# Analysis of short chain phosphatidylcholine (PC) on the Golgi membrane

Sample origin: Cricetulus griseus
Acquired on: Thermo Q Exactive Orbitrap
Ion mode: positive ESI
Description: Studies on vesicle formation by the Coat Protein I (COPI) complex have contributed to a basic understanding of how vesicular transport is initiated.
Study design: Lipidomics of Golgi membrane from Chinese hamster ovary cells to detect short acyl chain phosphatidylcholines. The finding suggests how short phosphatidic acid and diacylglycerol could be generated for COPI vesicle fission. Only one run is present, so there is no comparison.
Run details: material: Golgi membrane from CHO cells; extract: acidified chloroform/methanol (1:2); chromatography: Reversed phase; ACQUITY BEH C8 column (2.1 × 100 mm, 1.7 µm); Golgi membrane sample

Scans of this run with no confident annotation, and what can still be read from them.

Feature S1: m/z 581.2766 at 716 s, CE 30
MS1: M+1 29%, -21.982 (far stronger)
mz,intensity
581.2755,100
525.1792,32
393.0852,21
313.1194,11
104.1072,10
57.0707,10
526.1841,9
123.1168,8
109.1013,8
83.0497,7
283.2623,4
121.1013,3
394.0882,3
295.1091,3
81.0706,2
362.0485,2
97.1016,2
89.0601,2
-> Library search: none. Formula: undetermined. By mass alone: 121.1013 C9H13+, 109.1013 C8H13+, 104.1072 C5H14NO+, 97.1016 C7H13+, 89.0601 C4H9O2+, 83.0497 C5H7O+, 81.0706 C6H9+.

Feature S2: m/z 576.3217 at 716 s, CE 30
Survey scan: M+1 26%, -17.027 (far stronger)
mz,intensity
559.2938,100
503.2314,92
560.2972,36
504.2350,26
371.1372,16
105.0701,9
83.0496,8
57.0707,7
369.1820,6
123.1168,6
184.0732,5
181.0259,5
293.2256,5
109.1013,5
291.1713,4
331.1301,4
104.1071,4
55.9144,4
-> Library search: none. Formula: undetermined. By mass alone: 105.0701 C8H9+, 83.0496 C5H7O+.

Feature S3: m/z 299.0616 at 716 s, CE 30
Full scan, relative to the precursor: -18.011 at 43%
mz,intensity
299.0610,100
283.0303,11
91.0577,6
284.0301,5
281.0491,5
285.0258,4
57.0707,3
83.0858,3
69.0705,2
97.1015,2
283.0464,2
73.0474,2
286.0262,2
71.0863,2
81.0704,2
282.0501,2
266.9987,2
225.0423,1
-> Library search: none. Formula: undetermined. By mass alone: 97.1015 C7H13+, 83.0858 C6H11+, 81.0704 C6H9+, 71.0863 C5H11+, 69.0705 C5H9+.

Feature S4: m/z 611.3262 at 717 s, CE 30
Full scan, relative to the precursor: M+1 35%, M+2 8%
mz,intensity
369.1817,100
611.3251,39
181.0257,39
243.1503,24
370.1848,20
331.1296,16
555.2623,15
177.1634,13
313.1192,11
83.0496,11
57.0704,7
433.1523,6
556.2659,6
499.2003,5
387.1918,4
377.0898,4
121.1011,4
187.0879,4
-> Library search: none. Formula: undetermined. By mass alone: 83.0496 C5H7O+, 57.0704 C4H9+.

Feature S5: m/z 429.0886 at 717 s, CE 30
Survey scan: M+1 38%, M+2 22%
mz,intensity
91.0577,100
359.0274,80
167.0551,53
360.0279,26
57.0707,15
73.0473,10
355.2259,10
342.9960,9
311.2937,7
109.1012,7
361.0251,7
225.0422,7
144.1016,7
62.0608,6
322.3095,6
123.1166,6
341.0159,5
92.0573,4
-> Likely metal adduct ion.

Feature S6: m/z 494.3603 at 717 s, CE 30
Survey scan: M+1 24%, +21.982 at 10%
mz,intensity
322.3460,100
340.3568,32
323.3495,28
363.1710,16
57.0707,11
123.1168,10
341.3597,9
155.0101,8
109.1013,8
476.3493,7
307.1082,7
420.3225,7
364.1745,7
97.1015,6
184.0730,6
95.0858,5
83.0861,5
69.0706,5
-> The ion is C25H53NO6P+.

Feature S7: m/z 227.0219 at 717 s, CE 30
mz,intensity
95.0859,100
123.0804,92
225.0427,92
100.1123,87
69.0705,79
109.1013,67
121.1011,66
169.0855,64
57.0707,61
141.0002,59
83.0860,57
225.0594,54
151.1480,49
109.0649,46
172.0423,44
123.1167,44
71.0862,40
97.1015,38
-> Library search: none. Formula: undetermined. By mass alone: 71.0862 C5H11+, 69.0705 C5H9+. The spectrum may be mixed.

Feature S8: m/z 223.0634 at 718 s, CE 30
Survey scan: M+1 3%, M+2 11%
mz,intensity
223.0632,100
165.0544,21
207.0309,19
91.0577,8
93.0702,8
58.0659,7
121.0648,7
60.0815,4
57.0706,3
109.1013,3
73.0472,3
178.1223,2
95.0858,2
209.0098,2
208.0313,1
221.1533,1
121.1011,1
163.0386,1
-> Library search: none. Formula: undetermined. By mass alone: 121.0648 C8H9O+, 95.0858 C7H11+, 93.0702 C7H9+, 57.0706 C4H9+.
